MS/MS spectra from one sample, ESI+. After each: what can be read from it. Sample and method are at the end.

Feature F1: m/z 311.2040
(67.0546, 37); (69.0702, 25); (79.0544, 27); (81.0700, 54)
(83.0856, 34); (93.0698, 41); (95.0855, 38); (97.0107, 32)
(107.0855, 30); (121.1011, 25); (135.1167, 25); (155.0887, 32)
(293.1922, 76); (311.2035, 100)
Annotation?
Tentative composition C18H31O2S+. It comes off at 370 s.

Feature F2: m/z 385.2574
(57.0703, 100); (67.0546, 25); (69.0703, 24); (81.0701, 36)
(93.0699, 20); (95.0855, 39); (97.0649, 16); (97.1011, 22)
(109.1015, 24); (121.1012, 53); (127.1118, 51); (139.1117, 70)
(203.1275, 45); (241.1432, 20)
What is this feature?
Fragments with one fitting formula: 139.1117 C9H15O+, 121.1012 C9H13+, 57.0703 C4H9+. Ranked ion formulas (unconfirmed): C21H37O6+ 0.52. Top candidate: [M+H]+ of C21H36O6. It comes off at 373 s.

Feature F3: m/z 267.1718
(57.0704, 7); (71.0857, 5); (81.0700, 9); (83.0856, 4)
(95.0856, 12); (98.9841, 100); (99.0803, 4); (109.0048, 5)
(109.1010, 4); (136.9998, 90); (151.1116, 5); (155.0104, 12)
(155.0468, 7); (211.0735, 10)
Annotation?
[M+H]+ of C12H27O4P; best candidate, uncertain: Tributyl phosphate, CCCCOP(=O)(OCCCC)OCCCC. Class: Organic phosphoric acids and derivatives. It comes off at 374 s.
Ranked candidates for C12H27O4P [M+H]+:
  0.54 Tributyl phosphate, CCCCOP(=O)(OCCCC)OCCCC
  0.05 Triisobutyl phosphate, CC(C)COP(=O)(OCC(C)C)OCC(C)C
  0.41 other

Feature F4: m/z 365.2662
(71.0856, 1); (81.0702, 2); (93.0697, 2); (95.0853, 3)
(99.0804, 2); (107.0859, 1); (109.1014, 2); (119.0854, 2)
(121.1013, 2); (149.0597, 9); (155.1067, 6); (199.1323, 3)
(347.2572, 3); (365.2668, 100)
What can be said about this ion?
Tentative composition C20H38NaO4+. This ion alone may not settle the call. It comes off at 377 s.

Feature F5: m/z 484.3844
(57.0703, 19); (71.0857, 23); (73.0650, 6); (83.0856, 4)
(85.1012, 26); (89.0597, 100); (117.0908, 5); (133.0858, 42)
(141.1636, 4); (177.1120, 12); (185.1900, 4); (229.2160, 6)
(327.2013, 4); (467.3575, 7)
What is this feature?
[M+NH4]+ of C24H50O8; a weak lead is CCCCCCCCCCOCCOCCOCCOCCOCCOCCOCCO or something close to it. Class: Organooxygen compounds. It comes off at 378 s.
Ranked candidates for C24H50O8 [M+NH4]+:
  0.68 CCCCCCCCCCOCCOCCOCCOCCOCCOCCOCCO
  0.32 other

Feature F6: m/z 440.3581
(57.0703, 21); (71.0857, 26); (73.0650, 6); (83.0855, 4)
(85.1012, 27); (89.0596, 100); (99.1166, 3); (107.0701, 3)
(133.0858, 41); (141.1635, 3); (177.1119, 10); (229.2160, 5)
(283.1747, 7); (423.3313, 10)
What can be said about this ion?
[M+NH4]+ of C22H46O7; a weak lead is CCCCCCCCCCOCCOCCOCCOCCOCCOCCO or something close to it. Class: Organooxygen compounds. It comes off at 378 s.
Ranked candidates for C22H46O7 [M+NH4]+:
  0.64 CCCCCCCCCCOCCOCCOCCOCCOCCOCCO
  0.06 CC(C)CCCCCCCOCCOCCOCCOCCOCCOCCO
  0.30 other

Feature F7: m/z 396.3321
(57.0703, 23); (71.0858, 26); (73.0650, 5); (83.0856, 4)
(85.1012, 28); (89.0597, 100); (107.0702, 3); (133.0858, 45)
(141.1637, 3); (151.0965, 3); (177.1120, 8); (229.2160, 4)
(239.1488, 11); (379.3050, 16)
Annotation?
Losses from the precursor: NH3 to 379.3050. [M+NH4]+ of C20H42O6; a weak lead is 2-[2-[2-[2-(2-decoxyethoxy)ethoxy]ethoxy]ethoxy]ethanol, CCCCCCCCCCOCCOCCOCCOCCOCCO or something close to it. Class: Organooxygen compounds. It comes off at 378 s.
Ranked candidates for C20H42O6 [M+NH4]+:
  0.53 2-[2-[2-[2-(2-decoxyethoxy)ethoxy]ethoxy]ethoxy]ethanol, CCCCCCCCCCOCCOCCOCCOCCOCCO
  0.06 CCCCC(C)CCCCOCCOCCOCCOCCOCCO
  0.05 CCCCCCC(C)CCOCCOCCOCCOCCOCCO
  0.04 CC(C)CCCCCCCOCCOCCOCCOCCOCCO
  0.04 CCCCCC(C)CCCOCCOCCOCCOCCOCCO
  0.28 other

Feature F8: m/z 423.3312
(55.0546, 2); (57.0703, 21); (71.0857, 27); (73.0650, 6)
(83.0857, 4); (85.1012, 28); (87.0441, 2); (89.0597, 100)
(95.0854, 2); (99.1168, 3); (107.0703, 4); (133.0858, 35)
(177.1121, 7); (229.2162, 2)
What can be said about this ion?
[M+H]+ of C22H46O7; a weak lead is CCCCCCCCCCOCCOCCOCCOCCOCCOCCO or something close to it. Class: Organooxygen compounds. It comes off at 380 s.
Ranked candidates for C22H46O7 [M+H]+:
  0.60 CCCCCCCCCCOCCOCCOCCOCCOCCOCCO
  0.40 other

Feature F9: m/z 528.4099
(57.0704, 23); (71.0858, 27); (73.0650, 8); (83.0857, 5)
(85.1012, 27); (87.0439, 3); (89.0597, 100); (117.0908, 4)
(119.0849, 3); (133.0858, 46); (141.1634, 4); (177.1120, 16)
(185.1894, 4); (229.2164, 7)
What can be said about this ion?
[M+NH4]+ of C26H54O9; probably CCCCCCCCCCOCCOCCOCCOCCOCCOCCOCCOCCO or a near isomer. Class: Organooxygen compounds. It comes off at 380 s.
Ranked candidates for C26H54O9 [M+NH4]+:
  0.71 CCCCCCCCCCOCCOCCOCCOCCOCCOCCOCCOCCO
  0.29 other

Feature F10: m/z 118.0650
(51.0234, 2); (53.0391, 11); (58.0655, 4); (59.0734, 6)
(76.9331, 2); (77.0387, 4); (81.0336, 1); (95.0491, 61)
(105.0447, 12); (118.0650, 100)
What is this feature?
Tentative composition C8H8N+. It comes off at 383 s.

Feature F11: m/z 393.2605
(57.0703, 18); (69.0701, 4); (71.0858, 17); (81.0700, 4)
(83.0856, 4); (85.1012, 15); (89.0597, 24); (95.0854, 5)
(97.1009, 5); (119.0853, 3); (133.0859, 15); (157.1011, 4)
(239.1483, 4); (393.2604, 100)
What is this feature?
Likely formula C21H38O5 ([M+Na]+, ion C21H38NaO5+). It comes off at 383 s.

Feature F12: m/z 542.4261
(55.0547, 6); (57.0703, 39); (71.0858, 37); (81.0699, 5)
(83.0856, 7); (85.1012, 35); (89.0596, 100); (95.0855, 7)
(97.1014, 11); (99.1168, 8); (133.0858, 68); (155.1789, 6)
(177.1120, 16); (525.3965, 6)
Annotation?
[M+NH4]+ of C27H56O9; a weak lead is CCCCCCCCCCCOCCOCCOCCOCCOCCOCCOCCOCCO or something close to it. Class: Organooxygen compounds. It comes off at 384 s.
Ranked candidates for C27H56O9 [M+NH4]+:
  0.59 CCCCCCCCCCCOCCOCCOCCOCCOCCOCCOCCOCCO
  0.41 other

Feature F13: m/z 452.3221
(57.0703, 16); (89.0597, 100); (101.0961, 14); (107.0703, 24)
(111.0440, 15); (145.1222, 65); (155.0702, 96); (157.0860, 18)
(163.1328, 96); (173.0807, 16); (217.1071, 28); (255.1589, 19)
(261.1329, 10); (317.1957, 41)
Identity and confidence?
[M+NH4]+ of C22H42O8, probably Bis[2-(2-butoxyethoxy)ethyl] hexandioate, CCCCOCCOCCOC(=O)CCCCC(=O)OCCOCCOCCCC. It comes off at 384 s.
Ranked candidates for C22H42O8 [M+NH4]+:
  0.71 Bis[2-(2-butoxyethoxy)ethyl] hexandioate, CCCCOCCOCCOC(=O)CCCCC(=O)OCCOCCOCCCC
  0.03 bis[2-(2-butoxyethoxy)ethyl] 2-propylpropanedioate, CCCCOCCOCCOC(=O)C(CCC)C(=O)OCCOCCOCCCC
  0.26 other

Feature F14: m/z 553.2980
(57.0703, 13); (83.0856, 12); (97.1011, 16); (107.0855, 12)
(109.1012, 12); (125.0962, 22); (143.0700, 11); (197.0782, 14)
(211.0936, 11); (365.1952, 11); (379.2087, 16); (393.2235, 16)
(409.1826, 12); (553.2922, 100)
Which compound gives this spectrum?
Fragments with one fitting formula: 125.0962 C8H13O+, 97.1011 C7H13+, 57.0703 C4H9+. It comes off at 386 s.

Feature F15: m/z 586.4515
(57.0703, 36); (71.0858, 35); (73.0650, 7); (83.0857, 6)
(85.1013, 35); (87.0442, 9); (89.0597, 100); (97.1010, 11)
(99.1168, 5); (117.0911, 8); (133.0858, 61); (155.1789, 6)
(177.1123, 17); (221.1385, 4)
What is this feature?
[M+NH4]+ of C29H60O10; a weak lead is CCCCCCCCCCCOCCOCCOCCOCCOCCOCCOCCOCCOCCO or something close to it. Class: Organooxygen compounds. It comes off at 386 s.
Ranked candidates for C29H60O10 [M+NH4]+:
  0.61 CCCCCCCCCCCOCCOCCOCCOCCOCCOCCOCCOCCOCCO
  0.39 other

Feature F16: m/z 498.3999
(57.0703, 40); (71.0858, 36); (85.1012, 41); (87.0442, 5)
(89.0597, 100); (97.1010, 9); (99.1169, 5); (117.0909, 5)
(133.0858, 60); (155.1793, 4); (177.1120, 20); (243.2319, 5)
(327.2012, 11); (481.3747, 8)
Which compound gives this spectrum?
[M+NH4]+ of C25H52O8; a weak lead is CCCCCCCCCCCOCCOCCOCCOCCOCCOCCOCCO or something close to it. Class: Organooxygen compounds. It comes off at 387 s.
Ranked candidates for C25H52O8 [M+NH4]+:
  0.30 CCCCCCCCCCOCC(C)OCCOCCOCCOCCOCCOCCO
  0.12 CCCCCCCCCCCOCCOCCOCCOCCOCCOCCOCCO
  0.58 other

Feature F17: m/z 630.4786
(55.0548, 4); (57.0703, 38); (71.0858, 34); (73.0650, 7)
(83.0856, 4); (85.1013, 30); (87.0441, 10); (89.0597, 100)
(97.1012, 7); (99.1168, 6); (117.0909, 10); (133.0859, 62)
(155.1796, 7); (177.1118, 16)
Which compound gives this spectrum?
[M+NH4]+ of C31H64O11; a weak lead is CCCCCCCCCCCOCCOCCOCCOCCOCCOCCOCCOCCOCCOCCO or something close to it. Class: Organooxygen compounds. It comes off at 387 s.
Ranked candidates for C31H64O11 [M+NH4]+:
  0.61 CCCCCCCCCCCOCCOCCOCCOCCOCCOCCOCCOCCOCCOCCO
  0.39 other

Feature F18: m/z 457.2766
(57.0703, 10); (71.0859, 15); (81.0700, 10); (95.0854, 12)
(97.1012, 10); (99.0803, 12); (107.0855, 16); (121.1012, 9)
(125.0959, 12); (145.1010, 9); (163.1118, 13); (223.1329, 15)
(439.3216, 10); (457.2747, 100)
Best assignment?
[M+Na]+ of C22H42O8; best candidate, uncertain: Bis[2-(2-butoxyethoxy)ethyl] hexandioate, CCCCOCCOCCOC(=O)CCCCC(=O)OCCOCCOCCCC. This ion alone may not settle the call. It comes off at 388 s.

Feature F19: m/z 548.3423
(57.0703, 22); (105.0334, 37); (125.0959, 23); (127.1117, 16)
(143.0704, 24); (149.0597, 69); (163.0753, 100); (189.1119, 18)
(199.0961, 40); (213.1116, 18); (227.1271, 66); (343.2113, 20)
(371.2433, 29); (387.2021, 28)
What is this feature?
Tentative composition C27H50NO10+. It comes off at 388 s.

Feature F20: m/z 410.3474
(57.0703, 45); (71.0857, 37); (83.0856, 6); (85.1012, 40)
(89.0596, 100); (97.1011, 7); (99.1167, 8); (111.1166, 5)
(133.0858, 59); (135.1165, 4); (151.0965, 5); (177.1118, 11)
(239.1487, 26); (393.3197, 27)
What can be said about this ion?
Losses from the precursor: NH3 to 393.3197. [M+NH4]+ of C21H44O6; a weak lead is 2-[2-[2-[2-(2-undecoxyethoxy)ethoxy]ethoxy]ethoxy]ethanol, CCCCCCCCCCCOCCOCCOCCOCCOCCO or something close to it. Class: Organooxygen compounds. It comes off at 389 s.
Ranked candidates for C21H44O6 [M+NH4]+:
  0.57 2-[2-[2-[2-(2-undecoxyethoxy)ethoxy]ethoxy]ethoxy]ethanol, CCCCCCCCCCCOCCOCCOCCOCCOCCO
  0.06 CC(C)CCCCCCCCOCCOCCOCCOCCOCCO
  0.05 CCCCCCCC(C)CCOCCOCCOCCOCCOCCO
  0.05 CCC(C)CCCCCCCOCCOCCOCCOCCOCCO
  0.27 other

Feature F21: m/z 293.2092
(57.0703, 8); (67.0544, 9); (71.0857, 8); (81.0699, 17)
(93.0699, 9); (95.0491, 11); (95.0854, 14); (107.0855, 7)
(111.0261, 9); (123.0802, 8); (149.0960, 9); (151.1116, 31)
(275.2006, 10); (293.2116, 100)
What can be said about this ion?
Fragments with one fitting formula: 151.1116 C10H15O+, 95.0854 C7H11+, 81.0699 C6H9+. It comes off at 389 s.

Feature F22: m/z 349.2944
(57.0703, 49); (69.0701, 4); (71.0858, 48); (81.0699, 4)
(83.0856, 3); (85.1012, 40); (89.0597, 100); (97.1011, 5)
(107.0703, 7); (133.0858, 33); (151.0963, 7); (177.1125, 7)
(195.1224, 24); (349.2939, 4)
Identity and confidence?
[M+H]+ of C19H40O5; probably 2-[2-[2-(2-undecoxyethoxy)ethoxy]ethoxy]ethanol, CCCCCCCCCCCOCCOCCOCCOCCO or a near isomer. Class: Organooxygen compounds. It comes off at 390 s.
Ranked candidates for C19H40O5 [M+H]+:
  0.72 2-[2-[2-(2-undecoxyethoxy)ethoxy]ethoxy]ethanol, CCCCCCCCCCCOCCOCCOCCOCCO
  0.28 other

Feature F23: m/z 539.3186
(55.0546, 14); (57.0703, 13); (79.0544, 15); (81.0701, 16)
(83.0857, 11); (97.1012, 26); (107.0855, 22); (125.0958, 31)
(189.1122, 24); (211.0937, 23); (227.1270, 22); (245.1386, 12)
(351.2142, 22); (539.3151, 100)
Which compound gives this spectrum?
Fragments with one fitting formula: 125.0958 C8H13O+, 107.0855 C8H11+, 97.1012 C7H13+. Ranked ion formulas (unconfirmed): C27H48NaO9+ 0.26. It comes off at 390 s.

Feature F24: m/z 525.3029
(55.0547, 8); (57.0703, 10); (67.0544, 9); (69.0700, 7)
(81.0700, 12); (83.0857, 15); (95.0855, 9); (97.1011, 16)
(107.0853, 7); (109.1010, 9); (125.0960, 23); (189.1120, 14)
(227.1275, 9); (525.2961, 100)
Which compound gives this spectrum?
Fragments with one fitting formula: 125.0960 C8H13O+, 97.1011 C7H13+, 83.0857 C6H11+. Ranked ion formulas (unconfirmed): C32H45O4S+ 0.70; C26H46NaO9+ 0.13. It comes off at 391 s.

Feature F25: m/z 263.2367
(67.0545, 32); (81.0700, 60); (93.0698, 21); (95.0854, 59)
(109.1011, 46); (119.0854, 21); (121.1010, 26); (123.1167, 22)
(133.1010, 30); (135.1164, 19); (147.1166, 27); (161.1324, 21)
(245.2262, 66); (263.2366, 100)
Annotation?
Losses from the precursor: H2O to 245.2262. Ion formula C18H31O+; adduct and structure open. Class: Fatty Acyls. It comes off at 392 s.

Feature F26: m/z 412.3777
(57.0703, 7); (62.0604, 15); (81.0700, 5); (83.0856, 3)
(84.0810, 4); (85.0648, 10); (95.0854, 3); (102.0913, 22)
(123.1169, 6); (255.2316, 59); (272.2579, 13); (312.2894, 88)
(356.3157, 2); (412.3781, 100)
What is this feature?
Likely formula C25H49NO3 ([M+H]+, ion C25H50NO3+). Class: Fatty Acyls. It comes off at 393 s.
Ranked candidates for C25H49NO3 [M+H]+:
  0.18 CCCCCCCCCCCCCC(=O)OCCN1C(C)(C)CC(O)CC1(C)C (in silico)
  0.82 other

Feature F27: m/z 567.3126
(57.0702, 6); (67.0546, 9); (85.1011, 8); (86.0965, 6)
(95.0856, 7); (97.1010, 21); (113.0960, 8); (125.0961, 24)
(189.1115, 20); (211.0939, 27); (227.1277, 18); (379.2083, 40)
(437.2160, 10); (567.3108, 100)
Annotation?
Fragments with one fitting formula: 125.0961 C8H13O+, 97.1010 C7H13+, 67.0546 C5H7+. It comes off at 393 s.

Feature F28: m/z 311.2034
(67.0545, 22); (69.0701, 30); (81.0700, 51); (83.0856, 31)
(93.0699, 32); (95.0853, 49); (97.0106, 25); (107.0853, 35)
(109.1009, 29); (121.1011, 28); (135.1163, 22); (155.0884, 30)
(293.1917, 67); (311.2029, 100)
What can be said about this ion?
Losses from the precursor: H2O to 293.1917. Tentative composition C18H31O2S+. It comes off at 394 s.

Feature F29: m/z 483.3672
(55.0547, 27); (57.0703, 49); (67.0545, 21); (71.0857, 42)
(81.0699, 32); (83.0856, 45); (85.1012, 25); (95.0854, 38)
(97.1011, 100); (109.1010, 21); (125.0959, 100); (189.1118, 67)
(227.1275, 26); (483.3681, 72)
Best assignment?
Fragments with one fitting formula: 125.0959 C8H13O+, 97.1011 C7H13+, 57.0703 C4H9+. Ranked ion formulas (unconfirmed): C28H51O6+ 0.87. Top candidate: [M+H]+ of C28H50O6. It comes off at 395 s.

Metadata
Source given for the study: environmental samples
MS platform: Q Exactive
Sample: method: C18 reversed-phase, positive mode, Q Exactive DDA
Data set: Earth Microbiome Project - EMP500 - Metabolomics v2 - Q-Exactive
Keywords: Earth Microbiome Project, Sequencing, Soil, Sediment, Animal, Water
